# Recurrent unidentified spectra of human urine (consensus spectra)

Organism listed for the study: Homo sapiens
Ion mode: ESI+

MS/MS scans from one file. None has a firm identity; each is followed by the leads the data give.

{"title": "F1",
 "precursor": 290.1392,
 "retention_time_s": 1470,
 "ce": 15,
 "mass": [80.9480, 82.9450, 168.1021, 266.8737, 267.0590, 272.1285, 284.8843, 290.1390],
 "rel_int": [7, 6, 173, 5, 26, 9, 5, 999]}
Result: Fragments: 272.1285 C16H18NO3+, 168.1021 C9H14NO2+. Tentatively Benzoylecgonine, CN1C2CCC1C(C(=O)O)C(OC(=O)c1ccccc1)C2 (C16H19NO4, [M+H]+). Class: Benzene and substituted derivatives.
Ranked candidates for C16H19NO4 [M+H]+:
- Benzoylecgonine, CN1C2CCC1C(C(=O)O)C(OC(=O)c1ccccc1)C2 (0.53)
- Norcocaine, COC(=O)C1C2CCC(CC1OC(=O)c1ccccc1)N2 (0.20)
- other (0.27)

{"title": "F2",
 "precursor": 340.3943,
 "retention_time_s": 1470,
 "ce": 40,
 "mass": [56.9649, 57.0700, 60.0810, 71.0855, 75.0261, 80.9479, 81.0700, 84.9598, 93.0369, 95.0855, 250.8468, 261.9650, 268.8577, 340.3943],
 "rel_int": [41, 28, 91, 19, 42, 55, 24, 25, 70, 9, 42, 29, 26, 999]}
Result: By mass alone: 95.0855 C7H11+, 81.0700 C6H9+, 71.0855 C5H11+, 60.0810 C3H10N+, 57.0700 C4H9+.

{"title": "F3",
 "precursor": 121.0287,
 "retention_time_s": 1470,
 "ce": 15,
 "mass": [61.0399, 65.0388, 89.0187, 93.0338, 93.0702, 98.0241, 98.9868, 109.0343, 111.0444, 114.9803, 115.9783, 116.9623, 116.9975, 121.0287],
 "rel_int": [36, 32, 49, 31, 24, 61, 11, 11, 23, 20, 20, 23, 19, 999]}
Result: Losses from the precursor: CO to 93.0338. Assigned ions: 93.0338 C6H5O+, 65.0388 C5H5+. Ion formula C7H5O2+; adduct and structure open.

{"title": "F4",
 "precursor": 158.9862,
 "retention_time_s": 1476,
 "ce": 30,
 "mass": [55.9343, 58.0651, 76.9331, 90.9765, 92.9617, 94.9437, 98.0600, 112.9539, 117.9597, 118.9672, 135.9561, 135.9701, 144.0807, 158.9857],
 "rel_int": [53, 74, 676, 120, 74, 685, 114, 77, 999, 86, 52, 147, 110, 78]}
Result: Not annotated.

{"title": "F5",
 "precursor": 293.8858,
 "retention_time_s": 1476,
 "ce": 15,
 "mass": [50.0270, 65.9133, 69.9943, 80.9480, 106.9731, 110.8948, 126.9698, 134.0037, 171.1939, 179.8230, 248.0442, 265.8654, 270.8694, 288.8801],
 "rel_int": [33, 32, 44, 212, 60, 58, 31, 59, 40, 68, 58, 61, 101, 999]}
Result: Likely inorganic or metal-containing ion.

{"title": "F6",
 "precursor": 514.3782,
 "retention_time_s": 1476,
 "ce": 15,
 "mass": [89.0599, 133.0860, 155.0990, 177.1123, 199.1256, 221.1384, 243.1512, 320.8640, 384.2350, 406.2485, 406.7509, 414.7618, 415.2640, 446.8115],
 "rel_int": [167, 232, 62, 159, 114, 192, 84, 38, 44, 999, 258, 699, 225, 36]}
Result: By mass alone: 133.0860 C6H13O3+, 89.0599 C4H9O2+.

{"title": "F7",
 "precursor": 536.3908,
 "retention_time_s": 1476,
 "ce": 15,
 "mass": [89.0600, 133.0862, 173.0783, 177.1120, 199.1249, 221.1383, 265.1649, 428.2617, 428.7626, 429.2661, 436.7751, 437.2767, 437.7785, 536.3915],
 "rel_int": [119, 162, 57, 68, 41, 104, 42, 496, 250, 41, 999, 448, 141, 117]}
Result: By mass alone: 133.0862 C6H13O3+, 89.0600 C4H9O2+.

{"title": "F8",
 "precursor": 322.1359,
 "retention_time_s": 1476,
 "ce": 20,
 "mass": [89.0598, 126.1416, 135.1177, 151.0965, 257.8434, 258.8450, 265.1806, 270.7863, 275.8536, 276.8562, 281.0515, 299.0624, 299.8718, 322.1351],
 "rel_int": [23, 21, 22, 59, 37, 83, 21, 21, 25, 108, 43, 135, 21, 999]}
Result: By mass alone: 151.0965 C6H15O4+, 89.0598 C4H9O2+.

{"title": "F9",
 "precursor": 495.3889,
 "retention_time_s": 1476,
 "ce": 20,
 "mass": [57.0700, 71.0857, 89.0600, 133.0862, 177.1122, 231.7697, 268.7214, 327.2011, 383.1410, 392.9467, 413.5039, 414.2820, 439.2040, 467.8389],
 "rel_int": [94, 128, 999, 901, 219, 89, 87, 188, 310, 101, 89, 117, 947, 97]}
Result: Fragments: 327.2011 C14H31O8+, 177.1122 C8H17O4+, 133.0862 C6H13O3+, 89.0600 C4H9O2+. Likely formula C26H54O8 ([M+H]+, ion C26H55O8+).
Ranked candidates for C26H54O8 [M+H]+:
- Dodecylheptaglycol, CCCCCCCCCCCCOCCOCCOCCOCCOCCOCCOCCO (0.38)
- CCCCCCCOCCOCCOCCOCCOCCOCCOCCOCCCCC (0.05)
- other (0.57)

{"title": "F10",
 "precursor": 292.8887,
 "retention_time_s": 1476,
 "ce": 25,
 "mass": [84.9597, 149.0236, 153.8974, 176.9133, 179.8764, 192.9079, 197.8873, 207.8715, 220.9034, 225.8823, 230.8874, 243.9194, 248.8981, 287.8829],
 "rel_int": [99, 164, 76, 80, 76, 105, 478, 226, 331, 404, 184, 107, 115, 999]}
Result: Likely inorganic or metal-containing ion.

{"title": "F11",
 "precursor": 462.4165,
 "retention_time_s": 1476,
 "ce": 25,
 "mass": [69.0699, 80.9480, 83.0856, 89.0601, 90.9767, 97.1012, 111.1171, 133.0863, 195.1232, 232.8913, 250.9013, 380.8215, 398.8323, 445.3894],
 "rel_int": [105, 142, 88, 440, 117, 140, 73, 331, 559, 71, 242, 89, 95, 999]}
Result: Losses from the precursor: NH3 to 445.3894. By mass alone: 133.0863 C6H13O3+, 111.1171 C8H15+, 97.1012 C7H13+, 89.0601 C4H9O2+, 83.0856 C6H11+, 69.0699 C5H9+.

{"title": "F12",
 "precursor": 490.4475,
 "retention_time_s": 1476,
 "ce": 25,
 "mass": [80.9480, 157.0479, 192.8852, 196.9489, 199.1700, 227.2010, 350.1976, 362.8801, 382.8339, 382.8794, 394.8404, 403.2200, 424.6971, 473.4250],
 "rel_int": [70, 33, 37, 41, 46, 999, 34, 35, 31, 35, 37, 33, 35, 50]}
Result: Candidate ion formulas, none certain: C28H60NO5+ (27% of fragment height).

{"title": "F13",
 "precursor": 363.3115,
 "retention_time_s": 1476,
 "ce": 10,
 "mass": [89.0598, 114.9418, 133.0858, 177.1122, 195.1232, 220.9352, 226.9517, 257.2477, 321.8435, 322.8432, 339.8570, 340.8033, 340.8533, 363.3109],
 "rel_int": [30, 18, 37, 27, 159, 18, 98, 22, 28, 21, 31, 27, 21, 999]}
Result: Main product ions: 257.2477 C16H33O2+, 195.1232 C8H19O5+. Best ion formula, uncertain: C20H43O5+.

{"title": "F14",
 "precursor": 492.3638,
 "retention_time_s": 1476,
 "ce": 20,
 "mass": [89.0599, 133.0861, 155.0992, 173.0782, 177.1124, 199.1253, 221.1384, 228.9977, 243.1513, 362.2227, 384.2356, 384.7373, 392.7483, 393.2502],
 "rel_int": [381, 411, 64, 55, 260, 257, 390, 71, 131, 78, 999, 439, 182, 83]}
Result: By mass alone: 133.0861 C6H13O3+, 89.0599 C4H9O2+.

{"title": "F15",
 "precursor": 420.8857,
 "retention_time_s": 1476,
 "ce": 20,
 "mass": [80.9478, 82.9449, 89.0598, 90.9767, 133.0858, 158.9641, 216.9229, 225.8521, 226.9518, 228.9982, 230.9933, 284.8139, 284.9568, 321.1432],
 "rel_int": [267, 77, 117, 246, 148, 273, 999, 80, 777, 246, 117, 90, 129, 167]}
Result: By mass alone: 133.0858 C6H13O3+, 89.0598 C4H9O2+.
